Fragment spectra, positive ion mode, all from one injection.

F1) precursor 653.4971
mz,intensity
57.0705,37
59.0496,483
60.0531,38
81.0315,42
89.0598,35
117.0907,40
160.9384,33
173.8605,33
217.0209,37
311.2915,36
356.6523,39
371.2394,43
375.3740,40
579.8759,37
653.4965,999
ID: By mass alone: 89.0598 C4H9O2+, 59.0496 C3H7O+, 57.0705 C4H9+. tR 9.4 min.

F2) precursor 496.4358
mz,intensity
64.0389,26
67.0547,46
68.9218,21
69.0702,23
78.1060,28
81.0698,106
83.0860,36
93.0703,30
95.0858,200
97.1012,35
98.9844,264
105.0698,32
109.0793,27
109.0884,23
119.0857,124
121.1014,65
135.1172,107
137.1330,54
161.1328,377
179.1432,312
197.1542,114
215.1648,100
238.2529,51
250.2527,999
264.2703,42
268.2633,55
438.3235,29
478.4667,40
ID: Ion C30H58NO4+, likely [M+H]+ of C30H57NO4; structure open. tR 9.5 min.
Peaks:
  67.0547: C5H7+
  81.0698: C6H9+
  95.0858: C7H11+
  119.0857: C9H11+
  121.1014: C9H13+
  135.1172: C10H15+
  137.1330: C10H17+
  161.1328: C12H17+
  179.1432: C12H19O+
  197.1542: C12H21O2+
  215.1648: C12H23O3+
  238.2529: C16H32N+
  250.2527: C17H32N+
  268.2633: C17H34NO+

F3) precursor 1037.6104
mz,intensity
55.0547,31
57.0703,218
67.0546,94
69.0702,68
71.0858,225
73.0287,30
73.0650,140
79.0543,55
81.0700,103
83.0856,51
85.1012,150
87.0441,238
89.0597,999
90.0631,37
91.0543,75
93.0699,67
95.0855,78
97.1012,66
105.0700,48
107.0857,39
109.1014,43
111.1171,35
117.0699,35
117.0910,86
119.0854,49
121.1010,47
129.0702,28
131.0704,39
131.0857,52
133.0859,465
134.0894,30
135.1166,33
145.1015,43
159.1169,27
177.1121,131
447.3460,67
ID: By mass alone: 131.0857 C10H11+, 117.0910 C6H13O2+, 97.1012 C7H13+, 95.0855 C7H11+, 93.0699 C7H9+, 91.0543 C7H7+, 89.0597 C4H9O2+, 87.0441 C4H7O2+, 85.1012 C6H13+, 83.0856 C6H11+, 81.0700 C6H9+, 79.0543 C6H7+, 73.0650 C4H9O+, 71.0858 C5H11+, 69.0702 C5H9+, 67.0546 C5H7+, 57.0703 C4H9+. Commonly read as 89.0597 (polyethylene glycol unit), though other structures fit. tR 8.7 min.

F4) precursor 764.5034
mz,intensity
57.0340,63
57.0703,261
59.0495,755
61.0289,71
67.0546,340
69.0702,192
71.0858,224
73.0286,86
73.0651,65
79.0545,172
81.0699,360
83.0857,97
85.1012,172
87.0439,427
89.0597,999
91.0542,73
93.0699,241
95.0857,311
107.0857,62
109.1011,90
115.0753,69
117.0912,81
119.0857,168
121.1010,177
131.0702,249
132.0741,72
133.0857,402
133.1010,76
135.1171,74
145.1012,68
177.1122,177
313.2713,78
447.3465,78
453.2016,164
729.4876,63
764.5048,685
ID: By mass alone: 145.1012 C11H13+, 135.1171 C10H15+, 131.0702 C6H11O3+, 121.1010 C9H13+, 119.0857 C9H11+, 117.0912 C6H13O2+, 115.0753 C6H11O2+, 109.1011 C8H13+, 107.0857 C8H11+, 95.0857 C7H11+, 93.0699 C7H9+, 91.0542 C7H7+, 89.0597 C4H9O2+, 87.0439 C4H7O2+, 85.1012 C6H13+, 83.0857 C6H11+, 81.0699 C6H9+, 79.0545 C6H7+, 73.0651 C4H9O+, 73.0286 C3H5O2+, 71.0858 C5H11+, 69.0702 C5H9+, 67.0546 C5H7+, 61.0289 C2H5O2+, 59.0495 C3H7O+, 57.0703 C4H9+, 57.0340 C3H5O+. Commonly read as 89.0597 (polyethylene glycol unit), though other structures fit. tR 8.6 min.

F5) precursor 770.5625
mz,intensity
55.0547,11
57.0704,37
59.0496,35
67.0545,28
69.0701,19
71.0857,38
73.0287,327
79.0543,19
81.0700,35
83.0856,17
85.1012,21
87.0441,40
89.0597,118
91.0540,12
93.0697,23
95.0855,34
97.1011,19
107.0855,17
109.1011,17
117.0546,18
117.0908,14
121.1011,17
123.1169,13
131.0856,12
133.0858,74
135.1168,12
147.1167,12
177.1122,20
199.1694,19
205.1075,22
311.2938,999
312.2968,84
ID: [M+NH4]+ of C39H76O13; a weak lead is CCCCCCCCCCCCCCCCCC(=O)OCCOCCOCCOCCOCCOCCOCCOCCOCCOCCC(=O)O or something close to it. tR 8.8 min.
Peaks:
  73.0287: C3H5O2+
  89.0597: C4H9O2+
  311.2938: C20H39O2+
Ranked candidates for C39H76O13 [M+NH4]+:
  CCCCCCCCCCCCCCCCCC(=O)OCCOCCOCCOCCOCCOCCOCCOCCOCCOCCC(=O)O (0.51)
  none of these (0.49)

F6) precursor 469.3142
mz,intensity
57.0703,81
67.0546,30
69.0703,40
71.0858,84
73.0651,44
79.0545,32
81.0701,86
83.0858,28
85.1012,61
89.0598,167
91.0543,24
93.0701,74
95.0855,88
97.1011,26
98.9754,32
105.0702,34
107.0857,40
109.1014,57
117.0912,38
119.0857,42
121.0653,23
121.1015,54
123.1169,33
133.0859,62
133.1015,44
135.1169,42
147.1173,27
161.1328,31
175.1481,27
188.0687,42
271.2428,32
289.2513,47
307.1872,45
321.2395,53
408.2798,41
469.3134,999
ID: Tentative formulas, best first: C26H45O7+ (score 0.29, explains 87%); C24H46NaO7+ (score 0.10, explains 96%). Mass differences fit C6H12O6 to 289.2513. By mass alone: 161.1328 C12H17+, 147.1173 C11H15+, 135.1169 C10H15+, 123.1169 C9H15+, 121.1015 C9H13+, 121.0653 C8H9O+, 119.0857 C9H11+, 117.0912 C6H13O2+, 109.1014 C8H13+, 107.0857 C8H11+, 105.0702 C8H9+, 97.1011 C7H13+, 95.0855 C7H11+, 93.0701 C7H9+, 91.0543 C7H7+, 89.0598 C4H9O2+, 85.1012 C6H13+, 83.0858 C6H11+, 81.0701 C6H9+, 79.0545 C6H7+, 73.0651 C4H9O+, 71.0858 C5H11+, 69.0703 C5H9+, 67.0546 C5H7+, 57.0703 C4H9+. Commonly read as 89.0598 (polyethylene glycol unit), though other structures fit. tR 7.1 min.

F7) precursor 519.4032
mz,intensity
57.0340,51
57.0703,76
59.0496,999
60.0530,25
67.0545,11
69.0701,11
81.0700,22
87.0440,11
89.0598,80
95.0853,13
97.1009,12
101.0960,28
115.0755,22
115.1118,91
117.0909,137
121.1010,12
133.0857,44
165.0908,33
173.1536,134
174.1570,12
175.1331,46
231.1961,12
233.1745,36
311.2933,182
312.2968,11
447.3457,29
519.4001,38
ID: Tentative formulas, best first: C32H55O5+ (score 0.87, explains 95%). Assuming C32H55O5+: main product ions: 311.2933 C20H39O2+, 175.1331 C9H19O3+, 173.1536 C10H21O2+, 117.0909 C6H13O2+, 115.1118 C7H15O+, 59.0496 C3H7O+, 57.0703 C4H9+, 57.0340 C3H5O+. tR 8.6 min.

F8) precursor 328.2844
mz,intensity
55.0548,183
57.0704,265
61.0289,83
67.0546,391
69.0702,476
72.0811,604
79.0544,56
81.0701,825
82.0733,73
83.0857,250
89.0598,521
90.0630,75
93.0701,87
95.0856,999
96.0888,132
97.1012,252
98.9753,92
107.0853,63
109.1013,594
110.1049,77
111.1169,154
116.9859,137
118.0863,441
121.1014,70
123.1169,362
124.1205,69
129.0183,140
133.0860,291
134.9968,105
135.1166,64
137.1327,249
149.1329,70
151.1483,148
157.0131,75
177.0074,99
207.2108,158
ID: Ion C19H38NO3+, likely [M+H]+ of C19H37NO3; structure open. Likely class: Carboxylic acids and derivatives. tR 7.2 min.
Peaks:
  55.0548: C4H7+
  57.0704: C4H9+
  61.0289: C2H5O2+
  67.0546: C5H7+
  69.0702: C5H9+
  72.0811: C4H10N+
  79.0544: C6H7+
  81.0701: C6H9+
  83.0857: C6H11+
  93.0701: C7H9+
  95.0856: C7H11+
  97.1012: C7H13+
  107.0853: C8H11+
  109.1013: C8H13+
  111.1169: C8H15+
  118.0863: C5H12NO2+
  121.1014: C9H13+
  123.1169: C9H15+
  135.1166: C10H15+ (loss of C9H23NO3)
  137.1327: C10H17+ (loss of C9H21NO3)
  149.1329: C11H17+ (loss of C8H21NO3)
  151.1483: C11H19+ (loss of C8H19NO3)
  207.2108: C15H27+ (loss of C4H11NO3)

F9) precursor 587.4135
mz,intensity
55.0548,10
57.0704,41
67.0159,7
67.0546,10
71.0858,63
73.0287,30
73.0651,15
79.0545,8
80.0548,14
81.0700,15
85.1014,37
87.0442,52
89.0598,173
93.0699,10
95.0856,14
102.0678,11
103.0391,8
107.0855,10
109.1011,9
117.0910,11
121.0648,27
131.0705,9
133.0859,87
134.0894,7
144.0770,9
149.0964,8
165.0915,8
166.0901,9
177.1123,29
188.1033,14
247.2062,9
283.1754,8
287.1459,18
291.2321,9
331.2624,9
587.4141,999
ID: Tentative formulas, best first: C32H59O9+ (score 0.43, explains 89%). By mass alone: 131.0705 C6H11O3+, 121.0648 C8H9O+, 117.0910 C6H13O2+, 109.1011 C8H13+, 107.0855 C8H11+, 95.0856 C7H11+, 93.0699 C7H9+, 89.0598 C4H9O2+, 87.0442 C4H7O2+, 85.1014 C6H13+, 81.0700 C6H9+, 73.0651 C4H9O+, 73.0287 C3H5O2+, 71.0858 C5H11+, 67.0546 C5H7+, 57.0704 C4H9+, 55.0548 C4H7+. Commonly read as 89.0598 (polyethylene glycol unit), though other structures fit. tR 6.9 min.

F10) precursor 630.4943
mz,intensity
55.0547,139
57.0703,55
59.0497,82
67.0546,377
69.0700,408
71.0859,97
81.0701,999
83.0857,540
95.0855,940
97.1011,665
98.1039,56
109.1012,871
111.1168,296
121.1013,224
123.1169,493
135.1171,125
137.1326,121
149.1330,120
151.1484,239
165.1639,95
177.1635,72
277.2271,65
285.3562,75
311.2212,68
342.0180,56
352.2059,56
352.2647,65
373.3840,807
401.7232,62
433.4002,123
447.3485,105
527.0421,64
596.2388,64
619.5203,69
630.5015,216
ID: Ion formula probably C35H68NO8+. Another ion of the same compound would help confirm this. tR 9.3 min.
Peaks:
  55.0547: C4H7+
  57.0703: C4H9+
  59.0497: C3H7O+
  67.0546: C5H7+
  69.0700: C5H9+
  71.0859: C5H11+
  81.0701: C6H9+
  83.0857: C6H11+
  95.0855: C7H11+
  97.1011: C7H13+
  109.1012: C8H13+
  111.1168: C8H15+
  121.1013: C9H13+
  123.1169: C9H15+
  135.1171: C10H15+
  137.1326: C10H17+
  149.1330: C11H17+
  151.1484: C11H19+
  165.1639: C12H21+
  177.1635: C13H21+
  311.2212: C18H31O4+
  373.3840: C27H49+

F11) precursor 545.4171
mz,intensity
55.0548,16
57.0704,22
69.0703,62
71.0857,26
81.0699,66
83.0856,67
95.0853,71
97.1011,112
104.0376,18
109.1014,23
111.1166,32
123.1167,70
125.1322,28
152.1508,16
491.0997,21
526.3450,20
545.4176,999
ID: Tentative formulas, best first: C34H57O5+ (score 0.25, explains 82%); C29H57N2O7+ (score 0.14, explains 87%); C32H58NaO5+ (score 0.11, explains 82%). By mass alone: 125.1322 C9H17+, 123.1167 C9H15+, 111.1166 C8H15+, 109.1014 C8H13+, 97.1011 C7H13+, 95.0853 C7H11+, 83.0856 C6H11+, 81.0699 C6H9+, 71.0857 C5H11+, 69.0703 C5H9+, 57.0704 C4H9+, 55.0548 C4H7+. tR 9.5 min.

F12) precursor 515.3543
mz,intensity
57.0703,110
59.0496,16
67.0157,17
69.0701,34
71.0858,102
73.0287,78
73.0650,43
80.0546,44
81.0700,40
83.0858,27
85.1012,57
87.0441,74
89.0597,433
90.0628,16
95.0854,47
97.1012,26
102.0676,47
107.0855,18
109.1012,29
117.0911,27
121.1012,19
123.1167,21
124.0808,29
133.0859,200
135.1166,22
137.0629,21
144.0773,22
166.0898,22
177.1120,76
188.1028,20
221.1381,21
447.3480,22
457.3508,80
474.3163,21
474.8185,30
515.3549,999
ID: Ion C26H52NaO8+, likely [M+Na]+ of C26H52O8; structure open. This scan alone may not settle the call. tR 7.7 min.
Peaks:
  57.0703: C4H9+
  69.0701: C5H9+
  71.0858: C5H11+
  73.0287: C3H5O2+
  73.0650: C4H9O+
  81.0700: C6H9+
  83.0858: C6H11+
  85.1012: C6H13+
  87.0441: C4H7O2+
  89.0597: C4H9O2+
  95.0854: C7H11+
  97.1012: C7H13+
  107.0855: C8H11+
  109.1012: C8H13+
  117.0911: C6H13O2+
  121.1012: C9H13+
  123.1167: C9H15+
  135.1166: C10H15+
  177.1120: C8H17O4+
  221.1381: C10H21O5+
  515.3549: C26H52NaO8+ precursor

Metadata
Organism: Homo sapiens
Mass spectrometer: Q Exactive
Study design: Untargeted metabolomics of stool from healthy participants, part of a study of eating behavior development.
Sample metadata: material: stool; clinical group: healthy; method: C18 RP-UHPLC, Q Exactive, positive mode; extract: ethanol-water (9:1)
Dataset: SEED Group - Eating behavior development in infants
